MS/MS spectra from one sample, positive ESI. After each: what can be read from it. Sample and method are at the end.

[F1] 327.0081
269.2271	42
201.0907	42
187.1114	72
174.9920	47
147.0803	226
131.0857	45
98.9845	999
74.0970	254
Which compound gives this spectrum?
Ion C9H19Cl3O4P+, likely [M+H]+ of C9H18Cl3O4P; structure open. RT = 434 s

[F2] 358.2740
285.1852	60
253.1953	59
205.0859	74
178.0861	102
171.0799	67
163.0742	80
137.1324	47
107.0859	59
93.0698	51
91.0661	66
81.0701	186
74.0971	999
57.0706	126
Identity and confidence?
Ion formula C23H36NO2+; adduct and structure open. This scan alone may not settle the call. RT = 436 s.
Annotated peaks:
  57.0706 C4H9+
  74.0971 C4H12N+
  81.0701 C6H9+
  93.0698 C7H9+
  107.0859 C8H11+
  137.1324 C10H17+
  171.0799 C12H11O+
  178.0861 C10H12NO2+
  253.1953 C19H25+
  285.1852 C19H25O2+ loss of C4H11N

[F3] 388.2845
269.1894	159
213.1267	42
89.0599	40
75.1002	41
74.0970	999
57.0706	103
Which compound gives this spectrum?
Ion formula probably C24H38NO3+. RT = 447 s.
Chance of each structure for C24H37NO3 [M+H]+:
  CC(C)(C)NC(=O)C1CCC2C3CCC45OC4C(=O)CCC5(C)C3CCC12C, p=0.10
  CC(C)(C)NC(=O)C1CCC2C3CCC4=C(O)C(=O)CCC4(C)C3CCC12C, p=0.08
  other, p=0.82
Annotated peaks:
  57.0706 C4H9+
  74.0970 C4H12N+
  213.1267 C15H17O+
  269.1894 C19H25O+

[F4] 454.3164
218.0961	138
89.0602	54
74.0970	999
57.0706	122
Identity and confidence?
Ion formula C25H44NO6+; adduct and structure open. This scan alone may not settle the call. RT = 449 s.
Annotated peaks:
  57.0706 C4H9+
  218.0961 C16H12N+

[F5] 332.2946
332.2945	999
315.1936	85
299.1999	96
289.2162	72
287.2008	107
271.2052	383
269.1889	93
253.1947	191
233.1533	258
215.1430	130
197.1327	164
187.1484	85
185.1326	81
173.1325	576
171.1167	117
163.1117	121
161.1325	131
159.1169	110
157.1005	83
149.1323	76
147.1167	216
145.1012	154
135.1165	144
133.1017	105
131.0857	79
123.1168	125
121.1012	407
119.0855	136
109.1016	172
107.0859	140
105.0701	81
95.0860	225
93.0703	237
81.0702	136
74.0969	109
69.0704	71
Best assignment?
Ion formula probably C22H38NO+. RT = 463 s.
Chance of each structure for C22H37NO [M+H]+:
  CNC(C)C1CCC2C3CC=C4CC(O)CCC4(C)C3CCC12C, p=0.20
  CC(CN)C1CCC2C3CC=C4CC(O)CCC4(C)C3CCC12C, p=0.11
  CC(N)C1C(C)CC2C3CC=C4CC(O)CCC4(C)C3CCC21C, p=0.09
  other, p=0.60
Annotated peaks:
  69.0704 C5H9+
  74.0969 C4H12N+
  81.0702 C6H9+
  93.0703 C7H9+
  95.0860 C7H11+
  105.0701 C8H9+
  107.0859 C8H11+
  109.1016 C8H13+
  119.0855 C9H11+
  123.1168 C9H15+
  131.0857 C10H11+
  135.1165 C10H15+
  145.1012 C11H13+
  147.1167 C11H15+
  149.1323 C11H17+
  157.1005 C12H13+
  159.1169 C12H15+
  161.1325 C12H17+
  163.1117 C11H15O+
  171.1167 C13H15+
  173.1325 C13H17+
  187.1484 C14H19+
  332.2945 C22H38NO+ (precursor)

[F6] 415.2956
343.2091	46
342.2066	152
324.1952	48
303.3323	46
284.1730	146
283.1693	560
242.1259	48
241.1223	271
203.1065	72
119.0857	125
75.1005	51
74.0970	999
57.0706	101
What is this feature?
Ion formula probably C25H39N2O3+. This ion alone may not settle the call. RT = 470 s.
Annotated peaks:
  57.0706 C4H9+
  74.0970 C4H12N+
  119.0857 C9H11+
  203.1065 C13H15O2+
  241.1223 C16H17O2+
  283.1693 C19H23O2+
  342.2066 C21H28NO3+ loss of C4H11N

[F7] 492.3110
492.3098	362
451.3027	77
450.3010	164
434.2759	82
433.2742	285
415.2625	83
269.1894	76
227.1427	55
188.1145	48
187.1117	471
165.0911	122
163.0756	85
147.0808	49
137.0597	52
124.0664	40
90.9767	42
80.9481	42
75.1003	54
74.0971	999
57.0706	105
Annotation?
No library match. No formula scored well. Losses from the precursor: C2H2O to 450.3010. Low-mass fragments fit 165.0911 C10H13O2+. RT = 470 s

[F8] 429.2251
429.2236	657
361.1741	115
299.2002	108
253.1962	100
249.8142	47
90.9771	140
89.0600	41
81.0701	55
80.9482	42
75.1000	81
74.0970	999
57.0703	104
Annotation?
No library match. No formula scored well. Low-mass fragments fit 81.0701 C6H9+, 57.0703 C4H9+. RT = 485 s

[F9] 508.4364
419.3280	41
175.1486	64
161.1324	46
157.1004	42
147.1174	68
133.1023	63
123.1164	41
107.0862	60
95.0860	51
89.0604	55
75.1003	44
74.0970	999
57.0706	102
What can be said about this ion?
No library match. No formula scored well. Low-mass fragments fit 147.1174 C11H15+, 95.0860 C7H11+. RT = 498 s

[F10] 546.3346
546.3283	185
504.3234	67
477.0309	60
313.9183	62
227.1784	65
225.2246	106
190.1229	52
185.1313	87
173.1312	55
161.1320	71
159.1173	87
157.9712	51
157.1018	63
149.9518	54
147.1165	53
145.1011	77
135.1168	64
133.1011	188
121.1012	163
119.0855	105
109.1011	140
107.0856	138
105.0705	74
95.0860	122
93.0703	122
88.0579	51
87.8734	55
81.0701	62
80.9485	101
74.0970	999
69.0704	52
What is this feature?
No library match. No formula scored well. Low-mass fragments fit 159.1173 C12H15+, 157.1018 C12H13+, 145.1011 C11H13+, 135.1168 C10H15+, 119.0855 C9H11+, 109.1011 C8H13+, 107.0856 C8H11+, 95.0860 C7H11+, 93.0703 C7H9+, 81.0701 C6H9+, 69.0704 C5H9+. RT = 502 s

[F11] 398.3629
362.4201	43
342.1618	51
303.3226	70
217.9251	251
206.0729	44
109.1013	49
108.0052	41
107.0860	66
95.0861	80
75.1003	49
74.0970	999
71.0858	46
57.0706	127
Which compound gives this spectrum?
Ion C24H48NO3+, likely [M+H]+ of C24H47NO3; structure open. RT = 507 s.
Annotated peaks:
  57.0706 C4H9+
  71.0858 C5H11+
  74.0970 C4H12N+
  95.0861 C7H11+
  107.0860 C8H11+
  109.1013 C8H13+

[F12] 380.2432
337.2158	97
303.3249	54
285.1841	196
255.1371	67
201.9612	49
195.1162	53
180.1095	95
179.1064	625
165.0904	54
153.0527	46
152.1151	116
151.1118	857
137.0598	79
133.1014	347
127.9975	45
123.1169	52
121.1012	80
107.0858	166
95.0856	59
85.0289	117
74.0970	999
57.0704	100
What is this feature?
Ion formula probably C21H34NO5+. RT = 509 s.
Annotated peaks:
  57.0704 C4H9+
  74.0970 C4H12N+
  85.0289 C4H5O2+
  95.0856 C7H11+
  107.0858 C8H11+
  123.1169 C9H15+
  127.9975 C4H2NO4+
  137.0598 C8H9O2+
  151.1118 C10H15O+
  165.0904 C10H13O2+
  179.1064 C11H15O2+
  195.1162 C15H15+

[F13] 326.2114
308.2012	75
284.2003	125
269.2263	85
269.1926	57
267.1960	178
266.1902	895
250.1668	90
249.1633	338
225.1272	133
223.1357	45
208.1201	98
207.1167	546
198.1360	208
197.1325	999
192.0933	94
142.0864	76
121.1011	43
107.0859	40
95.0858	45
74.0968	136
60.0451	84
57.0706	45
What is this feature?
Ion C21H28NO2+, likely [M+H]+ of C21H27NO2; structure open. RT = 513 s.
Annotated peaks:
  57.0706 C4H9+
  60.0451 C2H6NO+
  74.0968 C4H12N+
  95.0858 C7H11+
  107.0859 C8H11+
  142.0864 C7H12NO2+
  197.1325 C15H17+
  207.1167 C16H15+
  225.1272 C16H17O+
  249.1633 C19H21+ loss of C2H7NO2
  266.1902 C19H24N+ loss of C2H4O2
  284.2003 C19H26NO+ loss of C2H2O
  308.2012 C21H26NO+ loss of H2O

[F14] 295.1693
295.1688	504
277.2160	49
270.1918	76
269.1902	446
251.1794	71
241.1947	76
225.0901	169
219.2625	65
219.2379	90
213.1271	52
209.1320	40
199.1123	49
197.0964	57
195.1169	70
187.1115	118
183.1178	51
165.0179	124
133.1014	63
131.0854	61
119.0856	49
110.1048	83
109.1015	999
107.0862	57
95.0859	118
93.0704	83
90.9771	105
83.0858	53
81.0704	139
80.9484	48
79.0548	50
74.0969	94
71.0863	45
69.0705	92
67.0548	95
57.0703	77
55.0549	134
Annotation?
Ion formula probably C20H23O2+. RT = 524 s.
Annotated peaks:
  55.0549 C4H7+
  57.0703 C4H9+
  67.0548 C5H7+
  69.0705 C5H9+
  71.0863 C5H11+
  79.0548 C6H7+
  81.0704 C6H9+
  83.0858 C6H11+
  93.0704 C7H9+
  95.0859 C7H11+
  107.0862 C8H11+
  109.1015 C8H13+
  119.0856 C9H11+
  131.0854 C10H11+
  183.1178 C14H15+
  187.1115 C13H15O+
  195.1169 C15H15+
  197.0964 C14H13O+ loss of C6H10O
  199.1123 C14H15O+ loss of C6H8O
  209.1320 C16H17+ loss of C4H6O2
  213.1271 C15H17O+ loss of C5H6O
  251.1794 C19H23+ loss of CO2
  295.1688 C20H23O2+ (precursor)

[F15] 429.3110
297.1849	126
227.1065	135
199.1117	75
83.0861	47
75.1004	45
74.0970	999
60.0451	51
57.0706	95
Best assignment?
Ion formula probably C26H41N2O3+. This ion alone may not settle the call. RT = 528 s.
Annotated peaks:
  57.0706 C4H9+
  60.0451 C2H6NO+
  74.0970 C4H12N+
  83.0861 C6H11+
  199.1117 C14H15O+
  227.1065 C15H15O2+
  297.1849 C20H25O2+

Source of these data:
Source given for the study: environmental samples
Mass spectrometer: Q Exactive HF
Preparation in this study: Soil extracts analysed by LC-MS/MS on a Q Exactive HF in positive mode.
Method: positive mode LC-MS/MS, Q Exactive HF
Material: forest soil
Setting: forest
Project: Tuebingen Forest Soil Meta-Metabolome
Repository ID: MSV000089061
